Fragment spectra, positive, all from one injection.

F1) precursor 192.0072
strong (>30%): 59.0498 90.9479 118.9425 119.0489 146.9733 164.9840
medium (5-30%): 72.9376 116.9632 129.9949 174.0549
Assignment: Reads as inorganic or metal-containing ion. Retention time: 1.6 min.

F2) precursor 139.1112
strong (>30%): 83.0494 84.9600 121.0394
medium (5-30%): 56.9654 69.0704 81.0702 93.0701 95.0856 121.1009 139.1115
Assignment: Best ion formula, uncertain: C9H15O+. Much of the strong signal is not assigned to this ion. Retention time: 1.6 min.

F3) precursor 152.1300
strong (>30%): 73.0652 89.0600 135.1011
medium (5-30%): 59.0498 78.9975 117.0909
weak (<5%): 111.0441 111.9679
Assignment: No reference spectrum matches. No confident formula. Retention time: 1.7 min.

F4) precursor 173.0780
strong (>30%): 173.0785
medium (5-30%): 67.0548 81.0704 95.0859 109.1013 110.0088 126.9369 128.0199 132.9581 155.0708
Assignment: Best ion formula, uncertain: C6H14NaO4+. This scan alone may not settle the call. Retention time: 1.6 min.

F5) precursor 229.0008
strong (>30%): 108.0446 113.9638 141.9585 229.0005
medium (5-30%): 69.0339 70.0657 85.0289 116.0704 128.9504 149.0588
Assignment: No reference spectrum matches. No confident formula. Low-mass fragments fit 85.0289 C4H5O2+. Retention time: 1.6 min.

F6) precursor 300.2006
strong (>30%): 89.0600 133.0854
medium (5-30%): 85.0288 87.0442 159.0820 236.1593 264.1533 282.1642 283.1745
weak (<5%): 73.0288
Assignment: [M+NH4]+ of C12H26O7, probably Hexaethylene glycol, OCCOCCOCCOCCOCCOCCO. Retention time: 1.6 min.
Peak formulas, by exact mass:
283.1745 C12H27O7+ (NH3 lost)
133.0854 C6H13O3+
89.0600 C4H9O2+
87.0442 C4H7O2+
85.0288 C4H5O2+
73.0288 C3H5O2+
Candidates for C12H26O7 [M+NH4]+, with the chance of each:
Hexaethylene glycol, OCCOCCOCCOCCOCCOCCO, p=0.88
not listed, p=0.12

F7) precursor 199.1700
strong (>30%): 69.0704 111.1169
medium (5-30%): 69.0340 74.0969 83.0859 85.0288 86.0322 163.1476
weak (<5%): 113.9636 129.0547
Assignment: Ion C12H23O2+, likely [M+H]+ of C12H22O2; structure open. Retention time: 1.7 min.
Peak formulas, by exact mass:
163.1476 C12H19+ (2 H2O lost)
111.1169 C8H15+ (C4H8O2 lost)
85.0288 C4H5O2+
83.0859 C6H11+
69.0704 C5H9+
69.0340 C4H5O+

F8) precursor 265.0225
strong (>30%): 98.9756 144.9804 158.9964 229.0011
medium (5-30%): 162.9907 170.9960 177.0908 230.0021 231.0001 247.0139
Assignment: Probably not a sample metabolite as such: calcium adduct ion, CaC7H13O8+. This scan alone may not settle the call. Retention time: 1.6 min.

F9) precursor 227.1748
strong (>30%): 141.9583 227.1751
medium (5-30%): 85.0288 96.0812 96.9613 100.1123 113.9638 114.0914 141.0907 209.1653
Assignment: The ion at 114.0914 would be the monomer if this is a proton-bound dimer. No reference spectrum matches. No confident formula. Mass differences fit H2O to 209.1653. Low-mass fragments fit 100.1123 C6H14N+, 96.0812 C6H10N+, 85.0288 C4H5O2+. Retention time: 1.7 min.

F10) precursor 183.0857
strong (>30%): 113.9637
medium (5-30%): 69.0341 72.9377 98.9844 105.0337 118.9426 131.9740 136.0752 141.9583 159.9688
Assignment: The ion is C6H15O6+. Much of the strong signal is not assigned to this ion. Retention time: 1.6 min.

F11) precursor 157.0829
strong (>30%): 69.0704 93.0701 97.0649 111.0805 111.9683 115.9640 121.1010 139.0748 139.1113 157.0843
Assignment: Best ion formula, uncertain: C6H14NaO3+. This scan alone may not settle the call. Much of the strong signal is not assigned to this ion. Retention time: 1.7 min.

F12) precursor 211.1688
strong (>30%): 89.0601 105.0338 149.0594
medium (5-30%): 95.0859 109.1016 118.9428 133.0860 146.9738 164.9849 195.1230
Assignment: Ion C13H23O2+, likely [M+H]+ of C13H22O2; structure open. Much of the strong signal is not assigned to this ion. Retention time: 1.7 min.

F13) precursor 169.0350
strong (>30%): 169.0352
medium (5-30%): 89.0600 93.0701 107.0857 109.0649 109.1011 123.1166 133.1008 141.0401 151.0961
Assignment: Ion C5H5N4O3+, likely [M+H]+ of C5H4N4O3; structure open. Retention time: 1.6 min.

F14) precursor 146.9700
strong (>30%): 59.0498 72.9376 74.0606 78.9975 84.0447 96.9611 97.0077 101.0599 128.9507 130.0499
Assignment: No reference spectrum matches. No confident formula. Retention time: 1.7 min.

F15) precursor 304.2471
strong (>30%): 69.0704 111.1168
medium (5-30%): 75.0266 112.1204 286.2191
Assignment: [M+NH4]+ of C16H30O4, probably 2,2,4-Trimethyl-1,3-pentadienol diisobutyrate, CC(C)C(=O)OCC(C)(C)C(OC(=O)C(C)C)C(C)C. Retention time: 1.7 min.
Peak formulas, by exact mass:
111.1168 C8H15+
69.0704 C5H9+
Candidates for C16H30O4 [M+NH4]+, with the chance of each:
2,2,4-Trimethyl-1,3-pentadienol diisobutyrate, CC(C)C(=O)OCC(C)(C)C(OC(=O)C(C)C)C(C)C, p=0.88
not listed, p=0.12

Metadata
Organisms in the study include: Bacteria, Fungi
MS platform: Q Exactive Plus
Material: building material coupon swab
Setting: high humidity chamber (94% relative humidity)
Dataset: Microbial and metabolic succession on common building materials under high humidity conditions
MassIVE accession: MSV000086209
